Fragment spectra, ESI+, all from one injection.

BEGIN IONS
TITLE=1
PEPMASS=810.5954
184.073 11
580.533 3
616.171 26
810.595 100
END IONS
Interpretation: Best ion formula, uncertain: C46H85NO8P+. Observed at 17.9 min.

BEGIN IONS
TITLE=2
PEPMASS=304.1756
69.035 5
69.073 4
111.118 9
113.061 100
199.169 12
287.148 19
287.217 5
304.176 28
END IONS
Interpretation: Best ion formula, uncertain: C15H22N5O2+. This spectrum alone may not be enough to confirm it. Estimated probability 0.75. Observed at 16.4 min.
Structure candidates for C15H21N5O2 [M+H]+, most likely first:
- N=C(N)NCCCC1NC(=O)C(Cc2ccccc2)NC1=O, p=0.48
- none of these, p=0.52
Peaks:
- 304.176 precursor
- 287.148 C15H19N4O2+ (NH3 lost)
- 113.061 C6H9O2+
- 111.118 C8H15+

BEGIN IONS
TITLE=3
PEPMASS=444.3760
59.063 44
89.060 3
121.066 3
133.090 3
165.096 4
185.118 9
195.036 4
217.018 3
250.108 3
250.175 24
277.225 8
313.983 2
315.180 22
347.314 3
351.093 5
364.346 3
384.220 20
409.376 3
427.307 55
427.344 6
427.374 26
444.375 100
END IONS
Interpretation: Low-mass fragments fit 121.066 C8H9O+, 89.060 C4H9O2+. Formula: undetermined. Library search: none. Observed at 17.5 min.

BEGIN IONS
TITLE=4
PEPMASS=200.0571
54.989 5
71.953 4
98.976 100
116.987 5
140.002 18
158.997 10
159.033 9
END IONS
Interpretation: Probably not a sample metabolite as such: calcium adduct ion, CaC7H14NO3+. Estimated probability 0.58. Observed at 18.3 min.

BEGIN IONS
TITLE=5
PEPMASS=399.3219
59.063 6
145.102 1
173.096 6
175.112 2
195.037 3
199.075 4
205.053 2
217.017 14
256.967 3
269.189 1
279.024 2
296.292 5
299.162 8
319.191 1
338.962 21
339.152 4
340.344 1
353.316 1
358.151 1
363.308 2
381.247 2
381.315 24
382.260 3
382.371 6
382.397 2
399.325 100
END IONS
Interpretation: Best ion formula, uncertain: C27H43O2+. This spectrum alone may not be enough to confirm it. Observed at 12.0 min.

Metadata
This injection: run type: pooled QC; method: positive mode
Project: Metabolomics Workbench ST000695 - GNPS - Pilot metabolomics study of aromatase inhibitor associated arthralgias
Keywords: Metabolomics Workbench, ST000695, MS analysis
